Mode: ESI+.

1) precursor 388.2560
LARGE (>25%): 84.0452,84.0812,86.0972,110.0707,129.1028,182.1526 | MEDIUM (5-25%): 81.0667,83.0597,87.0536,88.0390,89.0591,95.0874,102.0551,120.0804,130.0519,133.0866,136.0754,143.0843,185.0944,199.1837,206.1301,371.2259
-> Losses from the precursor: NH3 to 371.2259. Small ions: 120.0804 C8H10N+, 102.0551 C4H8NO2+, 89.0591 C4H9O2+, 88.0390 C3H6NO2+, 86.0972 C5H12N+, 84.0812 C5H10N+, 84.0452 C4H6NO+. It comes off at 2.4 min.

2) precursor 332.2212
LARGE (>25%): 81.0704 [C6H9+],84.0439 [C4H6NO+],84.0816 [C5H10N+],86.0964 [C5H12N+],95.0864 [C7H11+],120.0802 [C8H10N+],154.1230 [C9H16NO+],173.1298 [C8H17N2O2+] | MEDIUM (5-25%): 79.0555 [C6H7+],85.0270,86.0076,88.0405 [C3H6NO2+],91.0545 [C7H7+],95.0589,96.0700,109.1025 [C8H13+],110.0683,119.0855 [C9H11+],129.1045,137.0971 [C9H13O+],159.0787 [C9H9N3+•],213.0701
-> Tentative composition C15H30N3O5+. The call may need more than this one scan. It comes off at 2.4 min.

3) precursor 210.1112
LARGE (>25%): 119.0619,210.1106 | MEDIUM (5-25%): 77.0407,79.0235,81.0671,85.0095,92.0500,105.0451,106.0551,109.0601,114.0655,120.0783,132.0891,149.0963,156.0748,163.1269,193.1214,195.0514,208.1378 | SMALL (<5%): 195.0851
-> Composition C9H17NNaO3+; not identified further. This ion alone may not settle the call. Much of the strong signal is not assigned to this ion. It comes off at 2.4 min.

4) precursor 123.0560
LARGE (>25%): 80.0499 [C5H6N+ (HNCO lost)],123.0553 [C6H7N2O+ (precursor)] | MEDIUM (5-25%): 78.0325,82.0657,91.0519,96.0445 [C5H6NO+ (HCN lost)],106.0300 [C6H4NO+ (NH3 lost)] | SMALL (<5%): 78.0159,79.0543,81.0721,83.0520,83.0728,95.0778
-> [M+H]+ of C6H6N2O: Nicotinamide, NC(=O)c1cccnc1. Likely class: Pyridines and derivatives. A better scan would help confirm this. It comes off at 2.5 min.
Possible structures for C6H6N2O [M+H]+ (probability): Nicotinamide, NC(=O)c1cccnc1, p=93%; not listed, p=7%

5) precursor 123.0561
LARGE (>25%): 80.0499 [C5H6N+ (HNCO lost)],123.0557 [C6H7N2O+ (precursor)] | MEDIUM (5-25%): 78.0358,96.0440 [C5H6NO+ (HCN lost)],107.0863 | SMALL (<5%): 79.9475,83.0728,83.0844,96.0824,97.1041,105.0350,106.0308,106.0461
-> [M+H]+ of C6H6N2O: Nicotinamide, NC(=O)c1cccnc1. Likely class: Pyridines and derivatives. A better scan would help confirm this. It comes off at 2.5 min.
Possible structures for C6H6N2O [M+H]+ (probability): Nicotinamide, NC(=O)c1cccnc1, p=93%; not listed, p=7%

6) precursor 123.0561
LARGE (>25%): 80.0501 [C5H6N+ (HNCO lost)],123.0550 [C6H7N2O+ (precursor)] | MEDIUM (5-25%): 78.0353,96.0440 [C5H6NO+ (HCN lost)] | SMALL (<5%): 78.0094,79.0569,81.0530,83.0639,96.0829,105.0717,106.0289 [C6H4NO+ (NH3 lost)],109.0858
-> [M+H]+ of C6H6N2O, probably Nicotinamide, NC(=O)c1cccnc1. Likely class: Pyridines and derivatives. It comes off at 2.5 min.
Possible structures for C6H6N2O [M+H]+ (probability): Nicotinamide, NC(=O)c1cccnc1, p=89%; not listed, p=11%

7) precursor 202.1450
LARGE (>25%): 79.0544 [C6H7+],81.0711 [C6H9+],93.0702 [C7H9+],95.0850 [C7H11+],97.0654 [C6H9O+],97.1019 [C7H13+],121.1018 [C9H13+ (CH7NO3 lost)],138.1292,139.1129 [C9H15O+ (CH5NO2 lost)],156.1388 [C9H18NO+ (CH2O2 lost)],184.1340 [C10H18NO2+ (H2O lost)] | MEDIUM (5-25%): 83.0488 [C5H7O+],86.0610 [C4H8NO+],91.0545 [C7H7+],100.0757 [C5H10NO+],107.0872,114.0923 [C6H12NO+ (C4H8O2 lost)],114.1299,123.0573,149.0973 [C10H13O+ (2 H2O + NH3 lost)],166.1219 [C10H16NO+ (2 H2O lost)],167.1095
-> Ion C10H20NO3+, likely [M+H]+ of C10H19NO3; structure open. Likely class: Fatty Acyls. A better scan would help confirm this. It comes off at 2.5 min.
Possible structures for C10H19NO3 [M+H]+ (probability): 10-amino-10-oxodecanoic acid, NC(=O)CCCCCCCCC(=O)O, p=36%; not listed, p=64%

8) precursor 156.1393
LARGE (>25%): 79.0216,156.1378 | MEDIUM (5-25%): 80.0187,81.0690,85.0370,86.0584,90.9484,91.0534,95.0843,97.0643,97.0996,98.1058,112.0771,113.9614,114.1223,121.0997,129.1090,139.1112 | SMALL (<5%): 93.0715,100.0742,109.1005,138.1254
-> Composition C9H18NO+; not identified further. Much of the strong signal is not assigned to this ion. It comes off at 2.5 min.

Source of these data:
Sample origin: Mus musculus
Mass spectrometer: maXis
Preparation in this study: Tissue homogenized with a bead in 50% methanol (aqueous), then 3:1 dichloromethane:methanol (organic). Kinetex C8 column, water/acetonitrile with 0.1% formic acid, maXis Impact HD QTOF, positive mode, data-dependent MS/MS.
Material: footpad tissue
Project: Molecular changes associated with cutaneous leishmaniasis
